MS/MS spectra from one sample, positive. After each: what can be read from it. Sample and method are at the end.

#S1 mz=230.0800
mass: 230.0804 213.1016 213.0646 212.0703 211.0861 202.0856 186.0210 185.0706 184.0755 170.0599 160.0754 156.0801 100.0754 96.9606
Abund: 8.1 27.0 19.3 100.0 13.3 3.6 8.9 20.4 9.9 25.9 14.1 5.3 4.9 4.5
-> Ion formula probably C13H12NO3+. Estimated probability 0.68. Retention time: 2.7 min.
Peak formulas, by exact mass: m/z 156.0801 C11H10N+ (C2H2O3 lost); m/z 160.0754 C10H10NO+ (C3H2O2 lost); m/z 170.0599 C11H8NO+ (C2H4O2 lost); m/z 184.0755 C12H10NO+ (CH2O2 lost); m/z 212.0703 C13H10NO2+ (H2O lost); m/z 230.0804 C13H12NO3+ (precursor)

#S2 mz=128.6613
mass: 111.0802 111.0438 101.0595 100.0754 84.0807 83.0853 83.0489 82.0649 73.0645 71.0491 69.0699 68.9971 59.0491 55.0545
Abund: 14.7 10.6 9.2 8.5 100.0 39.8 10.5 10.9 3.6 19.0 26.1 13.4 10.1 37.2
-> Not annotated. Retention time: 2.7 min.

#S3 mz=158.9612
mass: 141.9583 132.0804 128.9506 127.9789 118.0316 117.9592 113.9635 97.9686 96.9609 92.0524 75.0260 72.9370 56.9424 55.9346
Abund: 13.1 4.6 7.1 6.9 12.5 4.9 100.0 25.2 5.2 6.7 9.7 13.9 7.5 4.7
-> Likely inorganic or metal-containing ion. Estimated probability 0.80. Retention time: 2.8 min.

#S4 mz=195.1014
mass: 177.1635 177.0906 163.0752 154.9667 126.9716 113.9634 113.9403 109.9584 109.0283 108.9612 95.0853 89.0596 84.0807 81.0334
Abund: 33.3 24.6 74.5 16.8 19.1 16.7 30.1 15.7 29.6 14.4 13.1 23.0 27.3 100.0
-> Neutral losses: H2O to 177.0906, CH4O to 163.0752. Low-mass fragments fit 109.0283 C6H5O2+, 95.0853 C7H11+, 89.0596 C4H9O2+, 84.0807 C5H10N+, 81.0334 C5H5O+. Commonly read as 89.0596 (polyethylene glycol unit), 84.0807 (lysine or pipecolate immonium), though other structures fit. Retention time: 2.8 min.

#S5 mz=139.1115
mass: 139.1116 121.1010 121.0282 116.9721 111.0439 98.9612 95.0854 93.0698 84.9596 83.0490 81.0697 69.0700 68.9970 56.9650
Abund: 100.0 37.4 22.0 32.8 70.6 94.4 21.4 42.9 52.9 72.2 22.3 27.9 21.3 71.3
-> Composition C9H15O+; not identified further. Retention time: 2.8 min.

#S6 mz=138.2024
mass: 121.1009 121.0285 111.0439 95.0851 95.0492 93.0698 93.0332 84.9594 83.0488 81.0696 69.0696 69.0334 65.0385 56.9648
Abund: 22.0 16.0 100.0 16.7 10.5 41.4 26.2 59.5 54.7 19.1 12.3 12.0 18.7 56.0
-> No confident match or formula. Retention time: 2.8 min.

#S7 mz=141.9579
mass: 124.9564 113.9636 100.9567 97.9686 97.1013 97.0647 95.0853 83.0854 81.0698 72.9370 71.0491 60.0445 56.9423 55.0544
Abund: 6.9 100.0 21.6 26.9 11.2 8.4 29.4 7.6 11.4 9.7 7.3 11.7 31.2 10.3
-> Likely iron adduct ion: FeC3H4NO2+. Estimated probability 0.97. Retention time: 2.8 min.

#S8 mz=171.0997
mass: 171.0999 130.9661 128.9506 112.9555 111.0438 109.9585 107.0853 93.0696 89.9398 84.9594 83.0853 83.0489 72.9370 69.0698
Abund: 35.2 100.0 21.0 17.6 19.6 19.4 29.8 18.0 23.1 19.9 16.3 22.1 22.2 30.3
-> Low-mass fragments fit 107.0853 C8H11+, 93.0696 C7H9+, 83.0853 C6H11+, 69.0698 C5H9+. Retention time: 2.8 min.

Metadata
Listed for the study as a whole: Aspergillaceae sp., Meruliaceae sp.
Acquired on: Q Exactive Plus
Extract: 50/50 methanol/water
Material: unwetted wood shavings
Title: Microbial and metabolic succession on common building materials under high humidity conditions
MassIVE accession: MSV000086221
